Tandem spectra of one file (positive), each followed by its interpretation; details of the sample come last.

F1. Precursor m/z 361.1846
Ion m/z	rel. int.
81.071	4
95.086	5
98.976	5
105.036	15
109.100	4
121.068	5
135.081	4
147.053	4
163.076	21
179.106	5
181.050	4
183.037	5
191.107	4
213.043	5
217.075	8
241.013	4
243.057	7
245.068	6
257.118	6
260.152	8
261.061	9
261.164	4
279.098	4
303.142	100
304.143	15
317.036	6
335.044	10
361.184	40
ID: Likely Torbafylline, CCOCn1cnc2c1c(=O)n(CCCCC(C)(C)O)c(=O)n2C (C16H26N4O4, [M+Na]+). Estimated probability 0.85. It comes off at 173 s.
Peak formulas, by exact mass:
- 95.086: C7H11+
- 135.081: C9H11O+
- 163.076: C10H11O2+ (loss of C6H15N4NaO2)
- 183.037: C5H8N2NaO4+ (loss of C11H18N2)
- 245.068: C9H10N4NaO3+ (loss of C7H16O)
- 257.118: C14H18NaO3+ (loss of C2H8N4O)
- 261.061: C9H10N4NaO4+ (loss of C7H16)
- 303.142: C13H20N4NaO3+ (loss of C3H6O)
- 361.184: C16H26N4NaO4+ precursor
Ranked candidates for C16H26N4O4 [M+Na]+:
- Torbafylline, CCOCn1cnc2c1c(=O)n(CCCCC(C)(C)O)c(=O)n2C: 85%
- other: 15%

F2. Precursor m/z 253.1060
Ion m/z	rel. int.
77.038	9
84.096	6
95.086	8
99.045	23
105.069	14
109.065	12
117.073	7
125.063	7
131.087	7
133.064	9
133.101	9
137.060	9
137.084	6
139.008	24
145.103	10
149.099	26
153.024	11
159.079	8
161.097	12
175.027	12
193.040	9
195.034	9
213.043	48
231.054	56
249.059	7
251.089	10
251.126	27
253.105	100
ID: No formula scored well. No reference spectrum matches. It comes off at 185 s.

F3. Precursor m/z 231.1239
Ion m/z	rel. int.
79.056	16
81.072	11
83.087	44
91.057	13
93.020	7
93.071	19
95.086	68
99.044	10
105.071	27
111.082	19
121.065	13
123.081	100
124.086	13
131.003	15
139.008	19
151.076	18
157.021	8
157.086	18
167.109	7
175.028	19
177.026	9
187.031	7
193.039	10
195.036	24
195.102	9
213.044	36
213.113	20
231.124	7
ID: Tentative composition C11H19O5+. This ion alone may not settle the call. Estimated probability 0.74. It comes off at 186 s.
Peak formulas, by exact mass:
- 79.056: C6H7+ (loss of C5H12O5)
- 81.072: C6H9+ (loss of C5H10O5)
- 83.087: C6H11+ (loss of C5H8O5)
- 93.020: C2H5O4+ (loss of C9H14O)
- 93.071: C7H9+ (loss of C4H10O5)
- 95.086: C7H11+ (loss of C4H8O5)
- 99.044: C5H7O2+ (loss of C6H12O3)
- 105.071: C8H9+ (loss of C3H10O5)
- 111.082: C7H11O+ (loss of C4H8O4)
- 121.065: C8H9O+ (loss of C3H10O4)
- 123.081: C8H11O+ (loss of C3H8O4)
- 151.076: C9H11O2+ (loss of C2H8O3)
- 157.086: C8H13O3+ (loss of C3H6O2)
- 167.109: C10H15O2+ (loss of CH2O2 + H2O)
- 195.102: C11H15O3+ (loss of 2 H2O)
- 213.113: C11H17O4+ (loss of H2O)
- 231.124: C11H19O5+ precursor

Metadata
MS platform: maXis
Study design: Test of swab sampling for the International Space Station project. Swabs were loaded at different dose levels and compared with transfer controls, plate blanks and pooled QC samples.
Material: swab
Project: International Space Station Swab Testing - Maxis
